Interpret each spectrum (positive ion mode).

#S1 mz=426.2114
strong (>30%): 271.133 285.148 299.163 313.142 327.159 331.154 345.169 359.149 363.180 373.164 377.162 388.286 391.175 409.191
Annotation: No confident formula. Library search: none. Retention 391 s.

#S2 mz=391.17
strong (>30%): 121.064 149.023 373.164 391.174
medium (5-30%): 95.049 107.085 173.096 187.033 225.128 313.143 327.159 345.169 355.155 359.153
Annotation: Likely calcium adduct ion: CaC16H33NO5S+. Estimated probability 0.53. Retention 391 s.

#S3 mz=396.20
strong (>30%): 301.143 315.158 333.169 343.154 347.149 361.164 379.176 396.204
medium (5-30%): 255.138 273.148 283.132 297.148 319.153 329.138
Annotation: No confident formula. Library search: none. Retention 393 s.

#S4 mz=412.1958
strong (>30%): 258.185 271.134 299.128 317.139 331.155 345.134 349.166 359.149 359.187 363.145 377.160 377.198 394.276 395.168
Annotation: No confident formula. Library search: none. Retention 394 s.

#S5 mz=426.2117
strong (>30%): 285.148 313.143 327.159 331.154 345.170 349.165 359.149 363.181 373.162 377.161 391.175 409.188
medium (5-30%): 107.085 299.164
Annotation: Small ions: 107.085 C8H11+. No confident formula. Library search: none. Retention 397 s.

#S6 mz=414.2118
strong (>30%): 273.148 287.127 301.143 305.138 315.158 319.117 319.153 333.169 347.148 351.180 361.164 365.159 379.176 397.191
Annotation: No confident formula. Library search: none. Retention 401 s.

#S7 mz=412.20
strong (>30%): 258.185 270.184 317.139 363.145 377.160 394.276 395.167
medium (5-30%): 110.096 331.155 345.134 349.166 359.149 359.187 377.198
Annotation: Small ions: 110.096 C7H12N+. No confident formula. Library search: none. Retention 401 s.

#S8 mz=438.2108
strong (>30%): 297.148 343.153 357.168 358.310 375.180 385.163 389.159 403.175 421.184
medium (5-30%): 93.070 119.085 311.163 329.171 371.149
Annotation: Small ions: 119.085 C9H11+, 93.070 C7H9+. No confident formula. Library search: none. Retention 403 s.

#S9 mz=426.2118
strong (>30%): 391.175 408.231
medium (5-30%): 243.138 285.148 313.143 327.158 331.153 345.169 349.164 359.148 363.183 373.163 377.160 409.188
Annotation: No confident formula. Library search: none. Retention 405 s.

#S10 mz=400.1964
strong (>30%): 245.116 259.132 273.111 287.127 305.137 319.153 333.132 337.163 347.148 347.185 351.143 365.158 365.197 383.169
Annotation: No confident formula. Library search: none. Retention 405 s.

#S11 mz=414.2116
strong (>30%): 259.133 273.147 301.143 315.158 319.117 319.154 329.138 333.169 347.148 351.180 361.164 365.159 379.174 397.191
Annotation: No confident formula. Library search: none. Retention 406 s.

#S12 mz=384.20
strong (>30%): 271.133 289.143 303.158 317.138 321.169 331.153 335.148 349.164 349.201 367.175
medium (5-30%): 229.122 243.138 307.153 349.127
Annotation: No confident formula. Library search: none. Retention 408 s.

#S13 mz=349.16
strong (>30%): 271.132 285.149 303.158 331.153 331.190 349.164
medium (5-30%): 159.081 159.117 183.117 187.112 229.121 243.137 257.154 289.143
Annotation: Likely calcium adduct ion: CaC14H31NO4S+. Estimated probability 0.60. Retention 411 s.

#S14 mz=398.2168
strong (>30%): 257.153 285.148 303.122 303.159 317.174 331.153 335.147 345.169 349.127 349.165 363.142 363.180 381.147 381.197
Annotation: No confident formula. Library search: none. Retention 413 s.

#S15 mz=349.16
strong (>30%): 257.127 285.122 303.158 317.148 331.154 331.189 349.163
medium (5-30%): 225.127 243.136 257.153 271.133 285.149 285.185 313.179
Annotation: No confident formula. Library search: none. Retention 418 s.

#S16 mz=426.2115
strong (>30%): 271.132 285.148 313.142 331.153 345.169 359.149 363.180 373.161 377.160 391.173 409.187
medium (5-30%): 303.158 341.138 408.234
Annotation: No confident formula. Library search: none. Retention 422 s.

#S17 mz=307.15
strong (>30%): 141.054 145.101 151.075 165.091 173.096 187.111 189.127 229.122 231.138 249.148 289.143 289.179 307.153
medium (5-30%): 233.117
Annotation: Small ions: 165.091 C10H13O2+, 151.075 C9H11O2+, 141.054 C7H9O3+. No confident formula. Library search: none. Retention 427 s.

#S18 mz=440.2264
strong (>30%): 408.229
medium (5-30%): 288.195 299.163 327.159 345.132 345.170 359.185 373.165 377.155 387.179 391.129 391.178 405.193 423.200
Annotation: No confident formula. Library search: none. Retention 428 s.

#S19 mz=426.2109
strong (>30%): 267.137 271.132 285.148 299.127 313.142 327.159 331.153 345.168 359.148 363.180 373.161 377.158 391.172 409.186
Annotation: No confident formula. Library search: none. Retention 437 s.

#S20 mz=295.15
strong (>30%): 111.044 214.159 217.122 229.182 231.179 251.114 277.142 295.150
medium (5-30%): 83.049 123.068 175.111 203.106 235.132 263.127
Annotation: Small ions: 111.044 C6H7O2+, 83.049 C5H7O+. No confident formula. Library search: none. Retention 441 s.

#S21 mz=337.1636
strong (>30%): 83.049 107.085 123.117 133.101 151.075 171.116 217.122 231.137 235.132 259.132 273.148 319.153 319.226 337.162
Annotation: Small ions: 171.116 C13H15+, 151.075 C9H11O2+, 123.117 C9H15+, 107.085 C8H11+, 83.049 C5H7O+. No confident formula. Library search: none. Retention 441 s.

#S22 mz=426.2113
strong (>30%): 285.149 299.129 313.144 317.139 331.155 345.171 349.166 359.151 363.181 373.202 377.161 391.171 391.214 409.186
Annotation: No confident formula. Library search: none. Retention 447 s.

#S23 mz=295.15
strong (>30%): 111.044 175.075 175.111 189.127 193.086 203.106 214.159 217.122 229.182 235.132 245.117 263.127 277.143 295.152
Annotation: Small ions: 111.044 C6H7O2+. No confident formula. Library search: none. Retention 449 s.

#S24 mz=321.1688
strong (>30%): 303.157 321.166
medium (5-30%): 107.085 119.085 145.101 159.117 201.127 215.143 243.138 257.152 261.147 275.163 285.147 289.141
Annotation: Small ions: 159.117 C12H15+, 119.085 C9H11+, 107.085 C8H11+. No confident formula. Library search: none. Retention 454 s.

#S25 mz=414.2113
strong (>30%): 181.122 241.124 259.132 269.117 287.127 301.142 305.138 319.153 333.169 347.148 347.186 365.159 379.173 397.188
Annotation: No confident formula. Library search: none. Retention 455 s.

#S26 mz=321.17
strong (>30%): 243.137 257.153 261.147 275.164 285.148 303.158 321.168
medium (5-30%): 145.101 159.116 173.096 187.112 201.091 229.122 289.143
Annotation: Small ions: 159.116 C12H15+. No confident formula. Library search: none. Retention 460 s.

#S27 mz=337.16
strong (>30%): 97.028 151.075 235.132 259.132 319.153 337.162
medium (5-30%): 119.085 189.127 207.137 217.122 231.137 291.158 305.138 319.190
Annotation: Likely calcium adduct ion: CaC13H31NO4S+. Estimated probability 0.65. Retention 461 s.

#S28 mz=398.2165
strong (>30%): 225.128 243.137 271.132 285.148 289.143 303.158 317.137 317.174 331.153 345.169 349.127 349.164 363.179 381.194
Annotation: No confident formula. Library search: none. Retention 464 s.

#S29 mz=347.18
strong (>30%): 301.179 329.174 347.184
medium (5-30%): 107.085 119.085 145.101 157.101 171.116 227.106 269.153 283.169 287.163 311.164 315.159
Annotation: Small ions: 171.116 C13H15+, 157.101 C12H13+, 119.085 C9H11+, 107.085 C8H11+. No confident formula. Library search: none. Retention 480 s.
